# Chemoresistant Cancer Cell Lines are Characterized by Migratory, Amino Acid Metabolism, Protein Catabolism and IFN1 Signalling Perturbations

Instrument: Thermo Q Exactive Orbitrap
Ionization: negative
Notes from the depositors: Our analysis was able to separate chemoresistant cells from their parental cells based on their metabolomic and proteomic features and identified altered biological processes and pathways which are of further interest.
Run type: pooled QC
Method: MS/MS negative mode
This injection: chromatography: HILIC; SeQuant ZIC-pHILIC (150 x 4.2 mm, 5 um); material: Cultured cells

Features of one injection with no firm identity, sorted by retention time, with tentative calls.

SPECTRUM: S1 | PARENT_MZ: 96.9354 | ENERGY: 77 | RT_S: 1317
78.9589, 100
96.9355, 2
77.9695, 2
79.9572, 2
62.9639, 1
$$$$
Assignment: Likely inorganic or metal-containing ion. Confidence 0.80. The spectrum may be mixed.

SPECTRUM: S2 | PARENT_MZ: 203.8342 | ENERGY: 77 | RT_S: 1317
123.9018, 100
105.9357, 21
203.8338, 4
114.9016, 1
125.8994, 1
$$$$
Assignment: Likely inorganic or metal-containing ion. Confidence 0.80.

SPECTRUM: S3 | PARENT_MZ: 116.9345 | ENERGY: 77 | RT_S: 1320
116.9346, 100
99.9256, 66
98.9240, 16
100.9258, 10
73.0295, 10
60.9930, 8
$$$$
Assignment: Likely inorganic or metal-containing ion. Confidence 0.80. The spectrum may be mixed.

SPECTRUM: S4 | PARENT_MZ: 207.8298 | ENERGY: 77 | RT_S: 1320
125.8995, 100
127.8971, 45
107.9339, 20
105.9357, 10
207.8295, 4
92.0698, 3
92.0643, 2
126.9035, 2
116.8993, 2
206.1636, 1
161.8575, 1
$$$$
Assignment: Likely inorganic or metal-containing ion. Confidence 0.80.

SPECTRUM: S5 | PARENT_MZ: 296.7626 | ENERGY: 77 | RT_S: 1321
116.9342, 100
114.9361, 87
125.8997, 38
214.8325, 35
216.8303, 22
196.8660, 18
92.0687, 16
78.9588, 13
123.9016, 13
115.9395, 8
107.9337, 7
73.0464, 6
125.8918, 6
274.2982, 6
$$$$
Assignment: Likely inorganic or metal-containing ion. Confidence 0.80.

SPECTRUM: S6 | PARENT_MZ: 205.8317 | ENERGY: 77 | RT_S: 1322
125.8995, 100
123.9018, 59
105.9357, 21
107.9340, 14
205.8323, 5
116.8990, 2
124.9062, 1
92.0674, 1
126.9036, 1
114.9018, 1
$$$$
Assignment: Likely inorganic or metal-containing ion. Confidence 0.80.

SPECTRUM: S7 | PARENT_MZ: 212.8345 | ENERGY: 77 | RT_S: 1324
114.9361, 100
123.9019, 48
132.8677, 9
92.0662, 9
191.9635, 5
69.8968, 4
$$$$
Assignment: Likely inorganic or metal-containing ion. Confidence 0.80.

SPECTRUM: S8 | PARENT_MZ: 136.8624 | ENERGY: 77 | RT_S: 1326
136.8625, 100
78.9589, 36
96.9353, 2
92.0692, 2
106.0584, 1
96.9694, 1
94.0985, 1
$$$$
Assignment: Likely inorganic or metal-containing ion. Confidence 0.80.

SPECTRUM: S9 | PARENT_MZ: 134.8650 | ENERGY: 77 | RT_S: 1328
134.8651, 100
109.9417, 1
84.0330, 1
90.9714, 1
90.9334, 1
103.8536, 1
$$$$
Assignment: Likely inorganic or metal-containing ion. Confidence 0.65.

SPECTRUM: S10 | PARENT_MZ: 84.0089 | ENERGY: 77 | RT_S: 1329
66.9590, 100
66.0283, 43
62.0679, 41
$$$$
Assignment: The ion is C3H2NO2-.

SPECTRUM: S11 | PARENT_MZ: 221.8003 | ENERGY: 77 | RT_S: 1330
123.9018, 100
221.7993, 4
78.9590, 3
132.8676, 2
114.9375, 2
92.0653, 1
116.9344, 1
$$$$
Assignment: Likely inorganic or metal-containing ion. Confidence 0.80.

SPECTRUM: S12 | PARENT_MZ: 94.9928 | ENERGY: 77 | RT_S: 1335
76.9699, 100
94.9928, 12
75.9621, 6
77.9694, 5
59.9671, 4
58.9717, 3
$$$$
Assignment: Likely inorganic or metal-containing ion. Confidence 0.80. The spectrum may be mixed.

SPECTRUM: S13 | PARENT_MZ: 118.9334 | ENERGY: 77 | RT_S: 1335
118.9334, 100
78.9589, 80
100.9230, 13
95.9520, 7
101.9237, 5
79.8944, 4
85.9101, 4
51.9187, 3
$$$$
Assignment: Likely inorganic or metal-containing ion. Confidence 0.80. The spectrum may be mixed.

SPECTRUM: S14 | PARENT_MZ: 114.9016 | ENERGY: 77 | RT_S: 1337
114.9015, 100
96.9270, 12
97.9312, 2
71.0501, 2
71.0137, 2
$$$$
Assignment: Likely inorganic or metal-containing ion. Confidence 0.65.

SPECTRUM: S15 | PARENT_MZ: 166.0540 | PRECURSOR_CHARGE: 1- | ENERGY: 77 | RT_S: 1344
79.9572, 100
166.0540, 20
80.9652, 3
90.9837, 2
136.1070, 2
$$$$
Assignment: Likely formula C5H13NO3S ([M-H]-, ion C5H12NO3S-). Confidence 0.89.
Ranked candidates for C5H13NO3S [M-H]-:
  5-aminopentane-1-sulfonic acid, NCCCCCS(=O)(=O)O 14%
  2-(propylamino)ethanesulfonic acid, CCCNCCS(=O)(=O)O 4%
  not listed 82%

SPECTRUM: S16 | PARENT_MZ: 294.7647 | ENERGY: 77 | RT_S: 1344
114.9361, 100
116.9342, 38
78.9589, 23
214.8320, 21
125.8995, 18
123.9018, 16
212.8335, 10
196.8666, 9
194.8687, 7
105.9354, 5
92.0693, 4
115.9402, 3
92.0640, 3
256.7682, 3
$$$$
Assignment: Likely inorganic or metal-containing ion. Confidence 0.80.

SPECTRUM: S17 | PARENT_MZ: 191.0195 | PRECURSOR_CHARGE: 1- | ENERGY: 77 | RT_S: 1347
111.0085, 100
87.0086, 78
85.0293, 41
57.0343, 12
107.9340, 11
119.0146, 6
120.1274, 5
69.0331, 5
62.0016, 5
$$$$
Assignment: Likely Citric acid, O=C(O)CC(O)(CC(=O)O)C(=O)O or a close isomer (C6H8O7, [M-H]-). Class: Carboxylic acids and derivatives. Confidence 0.82.
Fragment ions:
  111.0085 C5H3O3-
  87.0086 C3H3O3-
  85.0293 C4H5O2-
  57.0343 C3H5O-
Ranked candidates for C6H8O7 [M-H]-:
  Citric acid, O=C(O)CC(O)(CC(=O)O)C(=O)O 46%
  not listed 54%

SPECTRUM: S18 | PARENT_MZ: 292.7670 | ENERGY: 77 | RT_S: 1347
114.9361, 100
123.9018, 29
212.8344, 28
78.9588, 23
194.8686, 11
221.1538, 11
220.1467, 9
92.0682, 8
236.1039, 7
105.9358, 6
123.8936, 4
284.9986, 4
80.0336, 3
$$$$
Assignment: Likely inorganic or metal-containing ion. Confidence 0.80.

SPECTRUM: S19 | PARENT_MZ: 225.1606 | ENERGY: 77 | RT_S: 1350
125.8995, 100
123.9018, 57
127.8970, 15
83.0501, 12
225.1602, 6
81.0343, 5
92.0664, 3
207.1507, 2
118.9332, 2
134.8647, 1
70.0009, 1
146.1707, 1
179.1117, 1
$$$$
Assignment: No formula scored well. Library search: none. The spectrum may be mixed.

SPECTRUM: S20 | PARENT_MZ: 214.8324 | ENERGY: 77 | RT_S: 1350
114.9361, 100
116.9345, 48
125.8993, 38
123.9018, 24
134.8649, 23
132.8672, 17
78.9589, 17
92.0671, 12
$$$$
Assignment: Likely inorganic or metal-containing ion. Confidence 0.80.

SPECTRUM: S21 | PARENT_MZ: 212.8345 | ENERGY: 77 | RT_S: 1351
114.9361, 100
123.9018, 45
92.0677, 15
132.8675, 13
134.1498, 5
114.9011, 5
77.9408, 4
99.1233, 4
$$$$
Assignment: Likely inorganic or metal-containing ion. Confidence 0.80.

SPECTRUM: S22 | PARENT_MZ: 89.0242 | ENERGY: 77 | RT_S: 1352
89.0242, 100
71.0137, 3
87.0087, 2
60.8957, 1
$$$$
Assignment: Tentatively Lactic acid, CC(O)C(=O)O (C3H6O3, [M-H]-). Confidence 0.66.
Fragment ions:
  89.0242 C3H5O3- (precursor)
  71.0137 C3H3O2-
Ranked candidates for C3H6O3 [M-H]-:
  Lactic acid, CC(O)C(=O)O 66%
  Dihydroxyacetone, O=C(CO)CO 9%
  not listed 25%

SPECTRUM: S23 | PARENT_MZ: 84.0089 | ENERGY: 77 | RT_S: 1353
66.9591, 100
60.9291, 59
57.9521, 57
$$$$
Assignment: Likely formula C3H3NO2 ([M-H]-, ion C3H2NO2-).

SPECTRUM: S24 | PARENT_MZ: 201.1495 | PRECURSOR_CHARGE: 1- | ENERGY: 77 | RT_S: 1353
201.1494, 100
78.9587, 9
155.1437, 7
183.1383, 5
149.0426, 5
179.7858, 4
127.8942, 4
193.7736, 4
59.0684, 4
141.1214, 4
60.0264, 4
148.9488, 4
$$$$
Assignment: Best ion formula, uncertain: C11H21O3-.

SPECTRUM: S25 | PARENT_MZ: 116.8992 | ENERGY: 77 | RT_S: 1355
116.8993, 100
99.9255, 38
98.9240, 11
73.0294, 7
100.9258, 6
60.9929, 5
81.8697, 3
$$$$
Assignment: Likely inorganic or metal-containing ion. Confidence 0.80.
